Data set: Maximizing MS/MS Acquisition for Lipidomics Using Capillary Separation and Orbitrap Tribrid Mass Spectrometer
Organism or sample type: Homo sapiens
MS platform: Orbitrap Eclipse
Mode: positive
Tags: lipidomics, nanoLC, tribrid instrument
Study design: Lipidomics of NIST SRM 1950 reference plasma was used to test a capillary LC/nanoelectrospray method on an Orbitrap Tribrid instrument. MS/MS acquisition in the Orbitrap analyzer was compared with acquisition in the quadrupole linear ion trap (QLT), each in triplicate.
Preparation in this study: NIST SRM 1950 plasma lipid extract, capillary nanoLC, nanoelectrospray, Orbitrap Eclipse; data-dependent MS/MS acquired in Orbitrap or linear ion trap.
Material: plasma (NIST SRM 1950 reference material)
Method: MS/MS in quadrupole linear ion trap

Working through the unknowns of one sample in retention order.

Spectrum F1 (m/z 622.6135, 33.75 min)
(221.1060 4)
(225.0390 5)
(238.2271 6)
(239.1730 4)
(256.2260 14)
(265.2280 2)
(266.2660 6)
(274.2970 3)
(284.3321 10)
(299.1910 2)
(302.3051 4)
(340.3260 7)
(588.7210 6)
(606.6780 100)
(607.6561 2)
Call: Tentative composition C40H80NO3+. This scan alone may not settle the call. Some main peaks are unassigned, so the spectrum may be mixed.

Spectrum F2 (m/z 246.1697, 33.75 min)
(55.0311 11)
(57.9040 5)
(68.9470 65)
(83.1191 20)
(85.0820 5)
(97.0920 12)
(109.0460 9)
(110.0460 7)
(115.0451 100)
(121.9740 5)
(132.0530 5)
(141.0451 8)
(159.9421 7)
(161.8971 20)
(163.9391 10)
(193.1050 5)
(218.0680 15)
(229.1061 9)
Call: Tentative composition C12H24NO4+. Some main peaks are unassigned, so the spectrum may be mixed.

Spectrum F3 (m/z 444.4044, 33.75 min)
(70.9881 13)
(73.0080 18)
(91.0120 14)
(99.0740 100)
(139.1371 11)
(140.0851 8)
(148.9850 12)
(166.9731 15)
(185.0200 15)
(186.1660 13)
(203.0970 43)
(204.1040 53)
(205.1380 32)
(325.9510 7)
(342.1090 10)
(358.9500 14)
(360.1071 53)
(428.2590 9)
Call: Ion formula C26H54NO4+; adduct and structure open. This scan alone may not settle the call. Some main peaks are unassigned, so the spectrum may be mixed.

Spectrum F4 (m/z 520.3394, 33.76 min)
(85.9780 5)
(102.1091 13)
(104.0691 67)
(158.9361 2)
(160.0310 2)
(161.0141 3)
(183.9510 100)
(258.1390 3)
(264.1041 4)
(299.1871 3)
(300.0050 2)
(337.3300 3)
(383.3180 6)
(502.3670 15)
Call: Tentative composition C26H51NO7P+. This scan alone may not settle the call. Some main peaks are unassigned, so the spectrum may be mixed.

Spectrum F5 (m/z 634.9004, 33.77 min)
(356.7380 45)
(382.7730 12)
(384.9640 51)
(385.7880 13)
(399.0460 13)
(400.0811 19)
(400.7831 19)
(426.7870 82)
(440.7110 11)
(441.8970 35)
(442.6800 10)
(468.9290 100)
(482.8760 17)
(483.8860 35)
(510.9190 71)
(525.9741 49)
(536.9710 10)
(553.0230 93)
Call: Reads as inorganic or metal-containing ion.

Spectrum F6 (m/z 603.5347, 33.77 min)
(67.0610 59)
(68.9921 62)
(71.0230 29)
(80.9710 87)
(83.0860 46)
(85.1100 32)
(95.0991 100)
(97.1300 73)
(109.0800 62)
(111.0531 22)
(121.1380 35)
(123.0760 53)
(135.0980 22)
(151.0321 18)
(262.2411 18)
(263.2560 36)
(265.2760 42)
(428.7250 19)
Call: Tentative composition C39H71O4+.

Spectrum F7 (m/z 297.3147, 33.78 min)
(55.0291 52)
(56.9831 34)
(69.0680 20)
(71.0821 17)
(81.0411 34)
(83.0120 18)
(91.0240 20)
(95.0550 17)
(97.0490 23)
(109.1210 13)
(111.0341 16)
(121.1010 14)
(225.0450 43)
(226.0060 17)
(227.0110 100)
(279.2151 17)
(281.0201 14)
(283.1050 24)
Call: No annotation.

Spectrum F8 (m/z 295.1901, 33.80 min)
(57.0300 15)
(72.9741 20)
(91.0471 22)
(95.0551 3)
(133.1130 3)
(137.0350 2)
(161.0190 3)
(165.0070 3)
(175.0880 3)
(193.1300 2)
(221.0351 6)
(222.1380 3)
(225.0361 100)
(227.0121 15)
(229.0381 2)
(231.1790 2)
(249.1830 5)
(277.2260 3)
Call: Reads as siloxane background ion. This scan alone may not settle the call.

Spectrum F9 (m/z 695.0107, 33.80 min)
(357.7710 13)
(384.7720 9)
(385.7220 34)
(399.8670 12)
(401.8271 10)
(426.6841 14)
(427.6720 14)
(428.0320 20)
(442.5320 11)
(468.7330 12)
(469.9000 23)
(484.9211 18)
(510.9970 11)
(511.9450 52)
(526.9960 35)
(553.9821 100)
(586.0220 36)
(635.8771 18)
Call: Reads as inorganic or metal-containing ion.

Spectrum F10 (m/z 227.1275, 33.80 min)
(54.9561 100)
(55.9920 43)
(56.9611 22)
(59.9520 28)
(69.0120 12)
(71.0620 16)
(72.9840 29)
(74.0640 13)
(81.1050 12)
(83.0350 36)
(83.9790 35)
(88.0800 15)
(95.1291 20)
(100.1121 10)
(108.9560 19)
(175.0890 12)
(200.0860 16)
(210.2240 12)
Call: Ion formula C12H19O4+; adduct and structure open. This scan alone may not settle the call. Some main peaks are unassigned, so the spectrum may be mixed.

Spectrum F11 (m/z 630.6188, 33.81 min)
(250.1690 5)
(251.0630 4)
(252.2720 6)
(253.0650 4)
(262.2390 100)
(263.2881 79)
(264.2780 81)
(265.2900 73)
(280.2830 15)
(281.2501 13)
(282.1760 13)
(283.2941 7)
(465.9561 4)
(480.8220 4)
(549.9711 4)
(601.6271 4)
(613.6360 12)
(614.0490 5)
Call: Tentative composition C42H80NO2+. This scan alone may not settle the call. Some main peaks are unassigned, so the spectrum may be mixed.

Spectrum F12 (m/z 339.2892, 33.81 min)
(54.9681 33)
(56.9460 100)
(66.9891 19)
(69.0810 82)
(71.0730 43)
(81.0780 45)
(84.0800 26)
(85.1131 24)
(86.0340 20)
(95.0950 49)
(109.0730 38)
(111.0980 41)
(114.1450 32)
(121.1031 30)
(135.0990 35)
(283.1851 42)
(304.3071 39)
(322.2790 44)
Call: Unassigned.

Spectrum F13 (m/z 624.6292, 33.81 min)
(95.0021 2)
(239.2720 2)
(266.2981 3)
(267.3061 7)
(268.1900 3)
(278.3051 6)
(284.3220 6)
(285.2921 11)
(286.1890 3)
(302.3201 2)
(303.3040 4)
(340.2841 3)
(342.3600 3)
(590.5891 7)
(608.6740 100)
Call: Ion formula C40H82NO3+; adduct and structure open. This scan alone may not settle the call. Some main peaks are unassigned, so the spectrum may be mixed.

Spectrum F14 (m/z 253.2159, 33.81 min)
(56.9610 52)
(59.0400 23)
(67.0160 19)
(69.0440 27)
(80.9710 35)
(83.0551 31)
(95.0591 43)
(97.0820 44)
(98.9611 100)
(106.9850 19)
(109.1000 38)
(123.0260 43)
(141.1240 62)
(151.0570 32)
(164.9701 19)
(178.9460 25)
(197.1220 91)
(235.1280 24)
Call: Not annotated.

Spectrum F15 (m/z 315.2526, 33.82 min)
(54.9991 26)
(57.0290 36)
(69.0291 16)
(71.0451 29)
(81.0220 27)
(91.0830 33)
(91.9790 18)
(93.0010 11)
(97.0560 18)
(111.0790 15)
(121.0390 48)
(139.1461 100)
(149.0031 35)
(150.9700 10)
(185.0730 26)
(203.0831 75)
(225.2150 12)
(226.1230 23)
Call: Ion formula C18H35O4+; adduct and structure open. This scan alone may not settle the call. Some main peaks are unassigned, so the spectrum may be mixed.

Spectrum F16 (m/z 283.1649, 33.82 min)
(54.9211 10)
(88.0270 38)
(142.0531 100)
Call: Tentative composition C14H23N2O4+. This scan alone may not settle the call.
Assigned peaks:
m/z 142.0531 C9H6N2+•
Chance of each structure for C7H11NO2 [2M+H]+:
24% 1-morpholin-4-ylprop-2-en-1-one, C=CC(=O)N1CCOCC1
76% other

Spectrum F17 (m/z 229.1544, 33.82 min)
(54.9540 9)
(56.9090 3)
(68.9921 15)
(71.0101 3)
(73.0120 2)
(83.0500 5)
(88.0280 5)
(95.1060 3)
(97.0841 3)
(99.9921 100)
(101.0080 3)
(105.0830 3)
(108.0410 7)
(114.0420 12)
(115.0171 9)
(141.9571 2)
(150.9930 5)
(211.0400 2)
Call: Tentative composition C11H21N2O3+. This scan alone may not settle the call. Some main peaks are unassigned, so the spectrum may be mixed.

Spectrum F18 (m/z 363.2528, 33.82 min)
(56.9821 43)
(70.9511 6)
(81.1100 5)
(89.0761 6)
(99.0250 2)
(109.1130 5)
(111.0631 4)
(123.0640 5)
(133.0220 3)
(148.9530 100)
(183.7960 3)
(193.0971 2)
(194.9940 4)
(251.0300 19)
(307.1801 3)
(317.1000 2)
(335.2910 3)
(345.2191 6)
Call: Ion formula C22H35O4+; adduct and structure open. This scan alone may not settle the call. Some main peaks are unassigned, so the spectrum may be mixed.

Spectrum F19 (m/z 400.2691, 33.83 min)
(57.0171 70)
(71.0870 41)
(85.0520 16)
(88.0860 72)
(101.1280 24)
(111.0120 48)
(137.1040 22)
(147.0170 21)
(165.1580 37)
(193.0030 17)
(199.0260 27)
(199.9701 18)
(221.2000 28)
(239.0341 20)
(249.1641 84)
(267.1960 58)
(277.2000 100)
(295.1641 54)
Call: Tentative composition C21H38NO6+. Some main peaks are unassigned, so the spectrum may be mixed.

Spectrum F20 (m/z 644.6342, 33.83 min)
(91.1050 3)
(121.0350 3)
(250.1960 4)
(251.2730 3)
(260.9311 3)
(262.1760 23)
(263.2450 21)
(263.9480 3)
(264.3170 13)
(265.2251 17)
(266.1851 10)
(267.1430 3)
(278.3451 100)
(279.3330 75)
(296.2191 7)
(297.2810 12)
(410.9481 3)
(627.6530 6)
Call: Ion formula C43H82NO2+; adduct and structure open. This scan alone may not settle the call. Some main peaks are unassigned, so the spectrum may be mixed.

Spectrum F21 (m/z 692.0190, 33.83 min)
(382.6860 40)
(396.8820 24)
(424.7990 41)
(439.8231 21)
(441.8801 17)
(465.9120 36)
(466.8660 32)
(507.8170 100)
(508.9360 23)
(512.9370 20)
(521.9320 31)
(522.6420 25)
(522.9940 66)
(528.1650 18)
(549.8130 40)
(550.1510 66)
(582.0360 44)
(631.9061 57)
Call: Reads as inorganic or metal-containing ion.

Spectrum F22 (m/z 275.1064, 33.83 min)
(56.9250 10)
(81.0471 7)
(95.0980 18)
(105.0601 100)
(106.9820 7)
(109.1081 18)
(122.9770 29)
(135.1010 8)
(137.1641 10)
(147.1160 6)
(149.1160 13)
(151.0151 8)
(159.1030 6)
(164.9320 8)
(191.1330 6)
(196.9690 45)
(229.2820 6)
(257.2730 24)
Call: Not annotated.

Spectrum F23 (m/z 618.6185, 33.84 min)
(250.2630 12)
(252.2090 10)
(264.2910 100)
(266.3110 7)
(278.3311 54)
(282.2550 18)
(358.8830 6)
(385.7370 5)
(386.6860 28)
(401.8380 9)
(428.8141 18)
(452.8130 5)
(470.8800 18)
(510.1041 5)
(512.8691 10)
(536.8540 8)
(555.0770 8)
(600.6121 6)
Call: Ion formula C41H80NO2+; adduct and structure open. This scan alone may not settle the call. Some main peaks are unassigned, so the spectrum may be mixed.

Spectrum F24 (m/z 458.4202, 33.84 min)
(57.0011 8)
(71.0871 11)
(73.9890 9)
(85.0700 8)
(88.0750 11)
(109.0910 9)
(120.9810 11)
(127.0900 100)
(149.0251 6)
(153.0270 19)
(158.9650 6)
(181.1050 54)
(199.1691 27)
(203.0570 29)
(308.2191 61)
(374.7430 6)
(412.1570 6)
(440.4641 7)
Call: Not annotated.

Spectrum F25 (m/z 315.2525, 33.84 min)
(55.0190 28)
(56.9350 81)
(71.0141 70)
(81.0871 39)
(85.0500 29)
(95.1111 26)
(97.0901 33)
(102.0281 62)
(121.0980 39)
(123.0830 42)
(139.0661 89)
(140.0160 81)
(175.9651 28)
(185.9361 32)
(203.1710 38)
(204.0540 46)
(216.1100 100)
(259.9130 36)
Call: Ion formula C18H35O4+; adduct and structure open. This scan alone may not settle the call. Some main peaks are unassigned, so the spectrum may be mixed.
